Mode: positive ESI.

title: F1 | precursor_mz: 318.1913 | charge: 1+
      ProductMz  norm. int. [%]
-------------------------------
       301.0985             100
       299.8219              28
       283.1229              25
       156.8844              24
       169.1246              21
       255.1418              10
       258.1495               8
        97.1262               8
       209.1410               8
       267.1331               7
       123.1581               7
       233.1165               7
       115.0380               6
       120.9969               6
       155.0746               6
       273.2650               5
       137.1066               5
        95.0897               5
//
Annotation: Composition C15H28NO6+; not identified further. This scan alone may not settle the call. Some main peaks are unassigned, so the spectrum may be mixed. Retention 0.4 min.

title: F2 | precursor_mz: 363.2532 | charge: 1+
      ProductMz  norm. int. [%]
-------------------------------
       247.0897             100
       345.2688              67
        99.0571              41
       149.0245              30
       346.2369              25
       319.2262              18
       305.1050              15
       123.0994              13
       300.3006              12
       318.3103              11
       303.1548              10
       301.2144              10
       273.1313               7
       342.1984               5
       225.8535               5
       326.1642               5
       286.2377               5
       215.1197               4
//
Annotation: Ion formula probably C22H35O4+. Some main peaks are unassigned, so the spectrum may be mixed. Retention 0.7 min.

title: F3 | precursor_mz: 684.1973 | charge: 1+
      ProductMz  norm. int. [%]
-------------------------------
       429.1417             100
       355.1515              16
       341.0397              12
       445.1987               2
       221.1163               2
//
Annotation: Likely siloxane background ion. This scan alone may not settle the call. Estimated probability 0.93. Retention 1.3 min.

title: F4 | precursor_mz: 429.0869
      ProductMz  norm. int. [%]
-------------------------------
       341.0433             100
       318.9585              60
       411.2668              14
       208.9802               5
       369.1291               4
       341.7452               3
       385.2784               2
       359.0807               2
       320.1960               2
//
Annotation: Likely siloxane background ion. This scan alone may not settle the call. Estimated probability 0.92. Retention 1.1 min.

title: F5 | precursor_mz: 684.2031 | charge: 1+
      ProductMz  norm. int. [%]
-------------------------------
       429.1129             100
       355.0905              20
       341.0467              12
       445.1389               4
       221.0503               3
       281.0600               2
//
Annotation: Likely siloxane background ion. This scan alone may not settle the call. Estimated probability 0.93. Retention 0.2 min.

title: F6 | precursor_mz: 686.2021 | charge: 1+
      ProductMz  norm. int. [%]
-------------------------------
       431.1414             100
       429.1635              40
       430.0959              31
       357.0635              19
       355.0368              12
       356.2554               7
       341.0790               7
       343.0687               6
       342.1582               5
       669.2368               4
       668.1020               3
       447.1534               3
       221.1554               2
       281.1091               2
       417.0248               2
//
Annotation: Likely siloxane background ion. This scan alone may not settle the call. Estimated probability 0.93. Retention 0.4 min.

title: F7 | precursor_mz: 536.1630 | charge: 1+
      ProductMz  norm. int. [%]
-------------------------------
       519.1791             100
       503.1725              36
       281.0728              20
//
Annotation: Likely siloxane background ion. This scan alone may not settle the call. Estimated probability 0.93. Retention 1.1 min.

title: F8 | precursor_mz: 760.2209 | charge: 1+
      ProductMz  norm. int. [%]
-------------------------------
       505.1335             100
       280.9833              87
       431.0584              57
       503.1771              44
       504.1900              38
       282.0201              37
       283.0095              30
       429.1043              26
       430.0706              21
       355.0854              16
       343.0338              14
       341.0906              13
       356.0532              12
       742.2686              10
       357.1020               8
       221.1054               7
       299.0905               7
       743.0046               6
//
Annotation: Likely siloxane background ion. This scan alone may not settle the call. Estimated probability 0.93. Retention 0.6 min.

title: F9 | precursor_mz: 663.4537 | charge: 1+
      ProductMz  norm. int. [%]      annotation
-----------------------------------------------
       495.2645             100    C30H40O4P+
       551.3268              84    C34H48O4P+
       607.3893              27    C38H56O4P+
       439.2011              12    C26H32O4P+
       663.4509               3 C42H64O4P+ (precursor)
//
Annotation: Likely Tris(2,4-di-tert-butylphenyl)phosphate, CC(C)(C)c1ccc(OP(=O)(Oc2ccc(C(C)(C)C)cc2C(C)(C)C)Oc2ccc(C(C)(C)C)cc2C(C)(C)C)c(C(C)(C)C)c1 or a close isomer (C42H63O4P, [M+H]+). Likely class: Organic phosphoric acids and derivatives. Estimated probability 0.75. Retention 0.5 min.
Possible structures for C42H63O4P [M+H]+ (probability): 40% Tris(2,4-di-tert-butylphenyl)phosphate, CC(C)(C)c1ccc(OP(=O)(Oc2ccc(C(C)(C)C)cc2C(C)(C)C)Oc2ccc(C(C)(C)C)cc2C(C)(C)C)c(C(C)(C)C)c1 | 4% tris(3,5-ditert-butylphenyl) phosphate, CC(C)(C)c1cc(OP(=O)(Oc2cc(C(C)(C)C)cc(C(C)(C)C)c2)Oc2cc(C(C)(C)C)cc(C(C)(C)C)c2)cc(C(C)(C)C)c1 | 56% not listed

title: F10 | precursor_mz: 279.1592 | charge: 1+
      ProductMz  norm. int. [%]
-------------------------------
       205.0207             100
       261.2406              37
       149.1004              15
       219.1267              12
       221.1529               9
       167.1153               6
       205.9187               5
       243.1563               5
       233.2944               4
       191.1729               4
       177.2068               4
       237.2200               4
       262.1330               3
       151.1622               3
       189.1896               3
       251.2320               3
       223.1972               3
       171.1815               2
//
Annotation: Composition C16H23O4+; not identified further. This scan alone may not settle the call. Some main peaks are unassigned, so the spectrum may be mixed. Retention 0.4 min.

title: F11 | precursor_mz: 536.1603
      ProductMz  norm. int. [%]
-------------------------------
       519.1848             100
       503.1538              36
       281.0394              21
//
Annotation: Likely siloxane background ion. This scan alone may not settle the call. Estimated probability 0.93. Retention 0.1 min.

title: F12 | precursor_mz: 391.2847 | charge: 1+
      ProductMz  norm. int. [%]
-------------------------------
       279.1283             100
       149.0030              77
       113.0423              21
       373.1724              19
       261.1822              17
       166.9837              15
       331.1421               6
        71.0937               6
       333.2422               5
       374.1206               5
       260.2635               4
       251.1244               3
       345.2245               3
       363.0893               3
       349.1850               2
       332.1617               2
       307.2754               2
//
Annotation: Ion formula probably C24H39O4+. Some main peaks are unassigned, so the spectrum may be mixed. Retention 0.2 min.

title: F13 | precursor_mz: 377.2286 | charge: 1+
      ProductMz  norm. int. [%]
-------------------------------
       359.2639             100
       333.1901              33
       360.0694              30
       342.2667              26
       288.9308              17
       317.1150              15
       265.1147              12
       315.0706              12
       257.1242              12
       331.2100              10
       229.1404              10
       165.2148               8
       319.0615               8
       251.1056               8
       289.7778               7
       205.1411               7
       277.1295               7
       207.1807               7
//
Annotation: Ion formula probably C20H34NaO5+. This scan alone may not settle the call. Some main peaks are unassigned, so the spectrum may be mixed. Retention 0.5 min.

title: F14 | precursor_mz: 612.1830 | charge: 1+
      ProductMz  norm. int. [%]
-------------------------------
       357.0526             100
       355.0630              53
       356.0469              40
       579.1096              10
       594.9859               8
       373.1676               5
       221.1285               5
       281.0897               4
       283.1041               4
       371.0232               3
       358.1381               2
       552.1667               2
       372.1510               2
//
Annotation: Likely siloxane background ion. This scan alone may not settle the call. Estimated probability 0.93. Retention 0.2 min.

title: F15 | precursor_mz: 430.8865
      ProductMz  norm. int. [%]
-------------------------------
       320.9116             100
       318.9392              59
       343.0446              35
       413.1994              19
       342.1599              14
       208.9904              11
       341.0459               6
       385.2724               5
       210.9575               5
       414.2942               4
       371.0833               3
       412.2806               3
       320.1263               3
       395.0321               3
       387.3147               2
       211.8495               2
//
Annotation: Likely inorganic or metal-containing ion. This scan alone may not settle the call. Estimated probability 0.77. Retention 1.1 min.

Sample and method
Organism: Homo sapiens
Mass spectrometer: LTQ Orbitrap Velos
Study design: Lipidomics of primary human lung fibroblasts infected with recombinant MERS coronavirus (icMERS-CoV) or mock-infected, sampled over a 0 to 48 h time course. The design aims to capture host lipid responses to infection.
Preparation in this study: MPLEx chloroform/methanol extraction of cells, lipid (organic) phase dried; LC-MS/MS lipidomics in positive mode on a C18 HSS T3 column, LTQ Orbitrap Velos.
Run details: treatment: mock infection (control); time: 36 h; method: lipidomics LC-MS/MS, HSST3 column, positive mode; material: primary lung fibroblasts
Title: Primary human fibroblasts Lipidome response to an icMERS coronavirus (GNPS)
